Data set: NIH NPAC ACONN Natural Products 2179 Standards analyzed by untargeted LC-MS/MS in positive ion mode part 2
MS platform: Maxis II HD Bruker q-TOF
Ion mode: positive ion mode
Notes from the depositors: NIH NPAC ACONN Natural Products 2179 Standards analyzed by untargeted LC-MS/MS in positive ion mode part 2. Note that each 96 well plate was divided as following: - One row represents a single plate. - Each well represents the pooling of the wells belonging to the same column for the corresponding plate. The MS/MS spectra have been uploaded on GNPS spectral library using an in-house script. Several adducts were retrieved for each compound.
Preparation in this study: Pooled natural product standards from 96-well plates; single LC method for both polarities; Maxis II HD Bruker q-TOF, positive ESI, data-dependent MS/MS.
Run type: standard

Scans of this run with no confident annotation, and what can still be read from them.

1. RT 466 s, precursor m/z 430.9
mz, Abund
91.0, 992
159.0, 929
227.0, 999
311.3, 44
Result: Likely inorganic or metal-containing ion.

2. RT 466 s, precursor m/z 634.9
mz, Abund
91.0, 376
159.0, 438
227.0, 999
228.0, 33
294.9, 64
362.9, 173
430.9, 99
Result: Likely inorganic or metal-containing ion.

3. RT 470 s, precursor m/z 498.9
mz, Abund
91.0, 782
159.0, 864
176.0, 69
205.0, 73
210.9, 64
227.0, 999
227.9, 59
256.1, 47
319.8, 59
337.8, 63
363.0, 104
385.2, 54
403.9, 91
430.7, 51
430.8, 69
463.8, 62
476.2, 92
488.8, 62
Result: Likely salt cluster ion: C7H3O10F6Na6+.

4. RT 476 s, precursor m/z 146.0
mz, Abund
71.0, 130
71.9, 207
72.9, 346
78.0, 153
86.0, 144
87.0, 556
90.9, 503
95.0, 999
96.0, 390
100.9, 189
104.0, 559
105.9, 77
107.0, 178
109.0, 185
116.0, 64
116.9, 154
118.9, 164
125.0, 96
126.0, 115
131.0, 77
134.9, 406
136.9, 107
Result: Likely inorganic or metal-containing ion. This scan alone may not settle the call.

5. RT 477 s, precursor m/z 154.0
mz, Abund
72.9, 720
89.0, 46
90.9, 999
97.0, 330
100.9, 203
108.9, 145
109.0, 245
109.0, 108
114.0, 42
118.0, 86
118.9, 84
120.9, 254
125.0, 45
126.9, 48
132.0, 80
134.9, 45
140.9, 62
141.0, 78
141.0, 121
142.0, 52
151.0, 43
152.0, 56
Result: Likely inorganic or metal-containing ion.

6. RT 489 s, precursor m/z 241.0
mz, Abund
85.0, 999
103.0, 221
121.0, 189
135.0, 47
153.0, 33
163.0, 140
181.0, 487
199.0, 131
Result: Likely inorganic or metal-containing ion.

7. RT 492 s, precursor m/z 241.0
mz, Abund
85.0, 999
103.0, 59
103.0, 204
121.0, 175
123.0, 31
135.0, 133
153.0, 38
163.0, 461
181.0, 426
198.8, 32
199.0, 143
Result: Likely inorganic or metal-containing ion.

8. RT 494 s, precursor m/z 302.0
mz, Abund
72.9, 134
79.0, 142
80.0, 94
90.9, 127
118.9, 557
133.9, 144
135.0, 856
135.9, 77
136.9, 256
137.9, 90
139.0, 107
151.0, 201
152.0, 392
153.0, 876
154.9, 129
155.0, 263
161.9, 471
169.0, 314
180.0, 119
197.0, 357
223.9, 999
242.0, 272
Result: Likely inorganic or metal-containing ion.

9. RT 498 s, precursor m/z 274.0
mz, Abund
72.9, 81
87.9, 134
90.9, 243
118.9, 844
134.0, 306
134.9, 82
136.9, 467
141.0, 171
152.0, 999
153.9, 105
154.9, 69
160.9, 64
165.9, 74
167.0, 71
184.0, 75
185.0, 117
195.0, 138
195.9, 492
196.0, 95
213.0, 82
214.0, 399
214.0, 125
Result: Likely inorganic or metal-containing ion.

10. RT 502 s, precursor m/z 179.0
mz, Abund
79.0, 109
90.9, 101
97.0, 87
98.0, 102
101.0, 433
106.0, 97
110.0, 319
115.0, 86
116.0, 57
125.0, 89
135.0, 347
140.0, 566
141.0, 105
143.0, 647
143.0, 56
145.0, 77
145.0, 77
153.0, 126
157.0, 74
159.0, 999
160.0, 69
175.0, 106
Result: The ion is C4H12NaO2S2+. Another ion of the same compound would help confirm this.

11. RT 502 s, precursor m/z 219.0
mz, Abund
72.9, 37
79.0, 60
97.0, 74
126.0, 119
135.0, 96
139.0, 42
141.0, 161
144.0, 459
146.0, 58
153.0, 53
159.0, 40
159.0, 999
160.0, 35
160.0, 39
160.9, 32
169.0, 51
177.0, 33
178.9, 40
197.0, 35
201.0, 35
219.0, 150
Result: Likely inorganic or metal-containing ion. This scan alone may not settle the call.

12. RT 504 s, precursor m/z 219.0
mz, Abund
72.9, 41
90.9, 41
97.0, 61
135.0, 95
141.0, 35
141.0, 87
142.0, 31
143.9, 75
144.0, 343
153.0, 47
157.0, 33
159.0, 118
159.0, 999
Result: Likely inorganic or metal-containing ion. This scan alone may not settle the call.

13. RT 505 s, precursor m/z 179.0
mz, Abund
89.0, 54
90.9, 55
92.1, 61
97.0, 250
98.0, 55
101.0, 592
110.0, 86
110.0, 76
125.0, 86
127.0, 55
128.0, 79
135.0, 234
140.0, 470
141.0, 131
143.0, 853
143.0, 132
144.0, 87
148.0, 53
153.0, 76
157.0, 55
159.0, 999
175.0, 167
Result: The ion is C4H12NaO2S2+. Another ion of the same compound would help confirm this.

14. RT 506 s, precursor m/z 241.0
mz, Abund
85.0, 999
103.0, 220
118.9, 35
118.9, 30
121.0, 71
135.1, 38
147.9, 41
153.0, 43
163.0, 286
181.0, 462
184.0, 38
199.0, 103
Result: Likely inorganic or metal-containing ion.

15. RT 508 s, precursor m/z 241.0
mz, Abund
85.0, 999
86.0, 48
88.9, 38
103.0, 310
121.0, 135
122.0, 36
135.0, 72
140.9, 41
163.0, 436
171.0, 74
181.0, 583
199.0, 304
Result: Likely inorganic or metal-containing ion.
